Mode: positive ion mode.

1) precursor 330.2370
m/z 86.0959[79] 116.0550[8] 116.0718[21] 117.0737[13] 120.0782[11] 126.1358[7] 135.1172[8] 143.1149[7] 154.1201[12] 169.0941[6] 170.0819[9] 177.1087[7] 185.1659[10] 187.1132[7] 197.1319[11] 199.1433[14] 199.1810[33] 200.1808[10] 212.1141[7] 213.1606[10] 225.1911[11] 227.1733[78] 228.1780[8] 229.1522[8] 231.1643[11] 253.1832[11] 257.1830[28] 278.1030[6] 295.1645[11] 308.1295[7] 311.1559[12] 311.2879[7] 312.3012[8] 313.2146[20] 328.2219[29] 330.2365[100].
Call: Best ion formula, uncertain: C16H32N3O4+. Retention 179 s.
Structure candidates for C16H31N3O4 [M+H]+, most likely first: CCCCC(CN(O)C=O)C(=O)NC(C(=O)N(C)C)C(C)(C)C (0.37) | something else (0.63)

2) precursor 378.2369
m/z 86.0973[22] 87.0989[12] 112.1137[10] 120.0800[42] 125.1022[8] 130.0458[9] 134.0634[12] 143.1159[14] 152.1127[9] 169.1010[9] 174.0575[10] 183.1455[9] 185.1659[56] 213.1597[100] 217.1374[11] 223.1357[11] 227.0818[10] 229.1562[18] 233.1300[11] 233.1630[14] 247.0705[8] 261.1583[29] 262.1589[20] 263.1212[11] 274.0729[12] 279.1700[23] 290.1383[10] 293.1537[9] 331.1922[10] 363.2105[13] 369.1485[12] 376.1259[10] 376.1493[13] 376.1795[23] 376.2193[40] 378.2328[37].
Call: Assigned ions: 213.1597 C11H21N2O2+, 120.0800 C8H10N+. Best ion formula, uncertain: C20H32N3O4+. Retention 191 s.
Structure candidates for C20H31N3O4 [M+H]+, most likely first: Val-Ile-Phe, CCC(C)C(NC(=O)C(N)C(C)C)C(=O)NC(Cc1ccccc1)C(=O)O (0.07) | Val-Leu-Phe, CC(C)CC(NC(=O)C(N)C(C)C)C(=O)NC(Cc1ccccc1)C(=O)O (0.04) | Ile-Val-Phe, CCC(C)C(N)C(=O)NC(C(=O)NC(Cc1ccccc1)C(=O)O)C(C)C (0.04) | Leu-Val-Phe, CC(C)CC(N)C(=O)NC(C(=O)NC(Cc1ccccc1)C(=O)O)C(C)C (0.03) | something else (0.82)

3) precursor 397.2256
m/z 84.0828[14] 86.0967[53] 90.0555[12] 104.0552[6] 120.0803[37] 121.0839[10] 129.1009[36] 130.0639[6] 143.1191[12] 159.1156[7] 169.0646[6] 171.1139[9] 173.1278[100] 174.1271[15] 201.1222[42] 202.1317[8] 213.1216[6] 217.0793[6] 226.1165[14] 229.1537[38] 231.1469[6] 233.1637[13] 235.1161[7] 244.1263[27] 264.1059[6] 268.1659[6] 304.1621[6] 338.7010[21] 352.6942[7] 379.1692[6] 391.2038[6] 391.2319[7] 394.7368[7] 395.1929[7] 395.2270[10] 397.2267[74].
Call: Fragments with one fitting formula: 174.1271 C12H16N+, 120.0803 C8H10N+, 90.0555 C3H8NO2+, 86.0967 C5H12N+. Retention 182 s.

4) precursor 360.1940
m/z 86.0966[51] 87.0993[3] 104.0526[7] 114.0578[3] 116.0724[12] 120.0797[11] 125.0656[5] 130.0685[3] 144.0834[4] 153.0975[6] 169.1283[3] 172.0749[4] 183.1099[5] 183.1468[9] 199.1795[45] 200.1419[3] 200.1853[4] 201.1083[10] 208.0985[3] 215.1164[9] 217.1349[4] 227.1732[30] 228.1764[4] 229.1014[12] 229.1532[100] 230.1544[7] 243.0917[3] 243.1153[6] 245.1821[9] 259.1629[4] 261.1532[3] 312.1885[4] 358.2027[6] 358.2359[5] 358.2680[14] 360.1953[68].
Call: Ion C16H30N3O4S+, likely [M+H]+ of C16H29N3O4S; structure open. Retention 183 s.
Structure candidates for C16H29N3O4S [M+H]+, most likely first: Met-Pro-Ile, CCC(C)C(NC(=O)C1CCCN1C(=O)C(N)CCSC)C(=O)O (0.15) | Met-Pro-Leu, CSCCC(N)C(=O)N1CCCC1C(=O)NC(CC(C)C)C(=O)O (0.05) | something else (0.80)

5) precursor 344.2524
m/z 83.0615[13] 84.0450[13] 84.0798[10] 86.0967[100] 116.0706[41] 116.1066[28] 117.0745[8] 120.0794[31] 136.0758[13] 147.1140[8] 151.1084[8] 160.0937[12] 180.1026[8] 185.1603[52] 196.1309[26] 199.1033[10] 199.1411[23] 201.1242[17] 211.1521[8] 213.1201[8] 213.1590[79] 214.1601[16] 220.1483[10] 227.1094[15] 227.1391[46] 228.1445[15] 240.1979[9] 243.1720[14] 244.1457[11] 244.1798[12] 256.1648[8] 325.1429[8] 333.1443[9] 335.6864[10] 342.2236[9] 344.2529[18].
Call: Ion C17H34N3O4+, likely [M+H]+ of C17H33N3O4; structure open. This scan alone may not settle the call. Retention 180 s.
Structure candidates for C17H33N3O4 [M+H]+, most likely first: Ile-Val-Ile, CCC(C)C(N)C(=O)NC(C(=O)NC(C(=O)O)C(C)CC)C(C)C (0.15) | Leu-Val-Ile, CCC(C)C(NC(=O)C(NC(=O)C(N)CC(C)C)C(C)C)C(=O)O (0.06) | Leu-Val-Leu, CC(C)CC(N)C(=O)NC(C(=O)NC(CC(C)C)C(=O)O)C(C)C (0.04) | Val-Ile-Ile, CCC(C)C(NC(=O)C(NC(=O)C(N)C(C)C)C(C)CC)C(=O)O (0.04) | Ile-Val-Leu, CCC(C)C(N)C(=O)NC(C(=O)NC(CC(C)C)C(=O)O)C(C)C (0.04) | something else (0.67)

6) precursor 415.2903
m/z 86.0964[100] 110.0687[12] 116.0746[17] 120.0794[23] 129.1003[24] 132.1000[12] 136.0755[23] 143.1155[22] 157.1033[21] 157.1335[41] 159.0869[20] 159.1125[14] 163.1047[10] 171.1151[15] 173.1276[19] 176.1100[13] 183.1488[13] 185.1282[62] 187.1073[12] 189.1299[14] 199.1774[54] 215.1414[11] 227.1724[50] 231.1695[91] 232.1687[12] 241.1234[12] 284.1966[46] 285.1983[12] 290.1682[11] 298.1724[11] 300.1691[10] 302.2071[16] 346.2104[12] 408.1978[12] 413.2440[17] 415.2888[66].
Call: Ion C20H39N4O5+, likely [M+H]+ of C20H38N4O5; structure open. This scan alone may not settle the call. Retention 191 s.

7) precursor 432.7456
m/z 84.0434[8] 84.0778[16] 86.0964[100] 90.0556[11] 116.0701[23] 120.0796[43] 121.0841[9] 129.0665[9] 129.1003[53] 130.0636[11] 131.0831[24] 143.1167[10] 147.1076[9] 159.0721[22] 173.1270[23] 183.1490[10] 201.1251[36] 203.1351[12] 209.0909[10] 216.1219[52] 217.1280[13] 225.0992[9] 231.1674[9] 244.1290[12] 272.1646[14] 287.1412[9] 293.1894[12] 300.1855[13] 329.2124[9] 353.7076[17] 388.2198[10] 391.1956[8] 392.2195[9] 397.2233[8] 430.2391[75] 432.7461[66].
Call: Fragments with one fitting formula: 116.0701 C5H10NO2+, 90.0556 C3H8NO2+, 86.0964 C5H12N+. Retention 188 s.

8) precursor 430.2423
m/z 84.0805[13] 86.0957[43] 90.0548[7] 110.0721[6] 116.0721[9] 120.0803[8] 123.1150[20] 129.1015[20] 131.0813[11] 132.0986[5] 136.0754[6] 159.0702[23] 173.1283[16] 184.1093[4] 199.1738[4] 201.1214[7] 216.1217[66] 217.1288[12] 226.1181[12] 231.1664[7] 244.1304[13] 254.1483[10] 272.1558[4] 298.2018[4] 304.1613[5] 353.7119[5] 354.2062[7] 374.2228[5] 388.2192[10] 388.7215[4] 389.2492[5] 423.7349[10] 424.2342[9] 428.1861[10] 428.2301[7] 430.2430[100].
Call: [M+H]+ of C21H35NO8; best candidate, uncertain: COC(=O)CCC(=O)OCCN1C(C)(C)CC(OC(=O)CCC(=O)OC)CC1(C)C. This scan alone may not settle the call. Retention 187 s.
Structure candidates for C21H35NO8 [M+H]+, most likely first: COC(=O)CCC(=O)OCCN1C(C)(C)CC(OC(=O)CCC(=O)OC)CC1(C)C (0.63) | something else (0.37)

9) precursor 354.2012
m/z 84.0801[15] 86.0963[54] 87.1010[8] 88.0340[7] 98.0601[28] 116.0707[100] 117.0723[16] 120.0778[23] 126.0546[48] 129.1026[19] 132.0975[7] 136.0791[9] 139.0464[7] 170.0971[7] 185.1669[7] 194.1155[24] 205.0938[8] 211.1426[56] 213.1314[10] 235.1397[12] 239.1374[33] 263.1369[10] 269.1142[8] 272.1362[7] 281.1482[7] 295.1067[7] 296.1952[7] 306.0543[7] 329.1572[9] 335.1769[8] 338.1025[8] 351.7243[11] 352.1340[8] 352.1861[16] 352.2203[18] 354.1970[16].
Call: Peaks explained: 211.1426 C11H19N2O2+, 116.0707 C5H10NO2+, 86.0963 C5H12N+. Best ion formula, uncertain: C17H28N3O5+. Retention 178 s.

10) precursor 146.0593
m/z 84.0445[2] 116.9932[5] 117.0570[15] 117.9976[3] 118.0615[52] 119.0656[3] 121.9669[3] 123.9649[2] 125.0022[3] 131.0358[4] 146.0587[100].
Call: Ion formula C9H8NO+; adduct and structure open. This scan alone may not settle the call. Retention 182 s.

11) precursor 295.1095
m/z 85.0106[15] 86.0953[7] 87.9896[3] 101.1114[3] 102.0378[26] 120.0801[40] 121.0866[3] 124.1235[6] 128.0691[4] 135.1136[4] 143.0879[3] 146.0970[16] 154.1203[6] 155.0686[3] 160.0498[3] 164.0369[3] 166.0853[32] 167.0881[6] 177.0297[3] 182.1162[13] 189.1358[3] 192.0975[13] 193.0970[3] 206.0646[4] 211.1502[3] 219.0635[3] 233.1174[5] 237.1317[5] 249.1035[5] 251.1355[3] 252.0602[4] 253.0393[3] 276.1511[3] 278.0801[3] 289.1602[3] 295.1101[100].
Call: Mass differences fit CH2O2 to 249.1035. Fragment formulas: 166.0853 C9H12NO2+, 120.0801 C8H10N+, 102.0378 C4H8NS+. Ion C14H19N2O3S+, likely [M+H]+ of C14H18N2O3S; structure open. Retention 184 s.
Structure candidates for C14H18N2O3S [M+H]+, most likely first: CC1NC(C(=O)NC(Cc2ccccc2)C(=O)O)CS1 (0.47) | something else (0.53)

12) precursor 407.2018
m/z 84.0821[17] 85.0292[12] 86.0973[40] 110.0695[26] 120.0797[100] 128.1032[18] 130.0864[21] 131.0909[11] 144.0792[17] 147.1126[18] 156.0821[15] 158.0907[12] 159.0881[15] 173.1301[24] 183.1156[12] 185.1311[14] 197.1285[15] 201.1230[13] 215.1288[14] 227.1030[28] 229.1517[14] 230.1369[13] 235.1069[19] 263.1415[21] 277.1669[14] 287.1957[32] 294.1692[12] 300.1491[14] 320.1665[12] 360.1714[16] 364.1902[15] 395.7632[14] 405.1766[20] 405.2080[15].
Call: Fragments with one fitting formula: 86.0973 C5H12N+, 85.0292 C4H5O2+. Retention 191 s.

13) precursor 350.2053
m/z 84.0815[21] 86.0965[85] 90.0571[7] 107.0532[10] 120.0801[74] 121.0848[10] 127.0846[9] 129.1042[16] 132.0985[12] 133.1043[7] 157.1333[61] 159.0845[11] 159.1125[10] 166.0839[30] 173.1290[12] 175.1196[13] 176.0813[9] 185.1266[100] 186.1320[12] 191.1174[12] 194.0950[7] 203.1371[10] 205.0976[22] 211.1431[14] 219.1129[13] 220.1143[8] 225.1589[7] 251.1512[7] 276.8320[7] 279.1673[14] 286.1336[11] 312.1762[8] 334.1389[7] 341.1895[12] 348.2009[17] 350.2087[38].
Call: Main product ions: 185.1266 C9H17N2O2+, 120.0801 C8H10N+, 86.0965 C5H12N+. Tentatively Ala-Leu-Phe, CC(C)CC(NC(=O)C(C)N)C(=O)NC(Cc1ccccc1)C(=O)O or a related isomer (C18H27N3O4, [M+H]+). Retention 182 s.
Structure candidates for C18H27N3O4 [M+H]+, most likely first: Ala-Leu-Phe, CC(C)CC(NC(=O)C(C)N)C(=O)NC(Cc1ccccc1)C(=O)O (0.40) | Ala-Ile-Phe, CCC(C)C(NC(=O)C(C)N)C(=O)NC(Cc1ccccc1)C(=O)O (0.04) | Ala-Phe-Leu, CC(C)CC(NC(=O)C(Cc1ccccc1)NC(=O)C(C)N)C(=O)O (0.03) | something else (0.53)

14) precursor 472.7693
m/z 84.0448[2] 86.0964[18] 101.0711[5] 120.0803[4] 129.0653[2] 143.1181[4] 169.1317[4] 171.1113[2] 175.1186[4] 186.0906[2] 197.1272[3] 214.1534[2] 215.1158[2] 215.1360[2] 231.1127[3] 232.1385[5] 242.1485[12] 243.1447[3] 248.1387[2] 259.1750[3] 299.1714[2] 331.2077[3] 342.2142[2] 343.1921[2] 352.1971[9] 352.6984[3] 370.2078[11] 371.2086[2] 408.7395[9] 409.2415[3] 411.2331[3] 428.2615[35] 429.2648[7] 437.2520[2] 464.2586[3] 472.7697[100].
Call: Fragments with one fitting formula: 120.0803 C8H10N+, 101.0711 C4H9N2O+, 86.0964 C5H12N+. Retention 181 s.

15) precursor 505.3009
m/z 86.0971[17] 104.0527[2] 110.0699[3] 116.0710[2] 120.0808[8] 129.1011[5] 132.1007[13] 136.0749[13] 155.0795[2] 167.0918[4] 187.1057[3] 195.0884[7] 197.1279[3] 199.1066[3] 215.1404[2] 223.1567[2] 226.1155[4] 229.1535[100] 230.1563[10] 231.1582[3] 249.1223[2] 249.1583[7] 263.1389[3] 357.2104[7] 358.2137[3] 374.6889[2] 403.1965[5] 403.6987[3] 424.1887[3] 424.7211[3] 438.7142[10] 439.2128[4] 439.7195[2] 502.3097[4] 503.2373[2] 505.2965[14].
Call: Ion C26H41N4O6+, likely [M+H]+ of C26H40N4O6; structure open. This scan alone may not settle the call. Retention 189 s.

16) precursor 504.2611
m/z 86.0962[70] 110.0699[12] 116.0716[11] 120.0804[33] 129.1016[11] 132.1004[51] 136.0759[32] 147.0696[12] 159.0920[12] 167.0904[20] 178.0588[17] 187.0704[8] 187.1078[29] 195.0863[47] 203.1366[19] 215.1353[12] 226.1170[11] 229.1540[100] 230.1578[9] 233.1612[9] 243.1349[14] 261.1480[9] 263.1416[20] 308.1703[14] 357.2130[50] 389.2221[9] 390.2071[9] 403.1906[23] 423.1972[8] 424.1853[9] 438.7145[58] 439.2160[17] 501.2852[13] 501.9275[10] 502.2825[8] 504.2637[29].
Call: Best ion formula, uncertain: C24H42NO8S+. This spectrum alone may not be enough to confirm it. Retention 190 s.

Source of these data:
Organism or sample type: Mus musculus
Instrument: maXis
Method: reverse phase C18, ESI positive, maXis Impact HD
Time: 11 months
Antibiotics: none
Extract: ethanol-water (9:1)
Strain: C57Bl/6
Material: feces
Genotype: wild type
Treatment: high-fat diet
Health: NASH, obesity, HCC
Project: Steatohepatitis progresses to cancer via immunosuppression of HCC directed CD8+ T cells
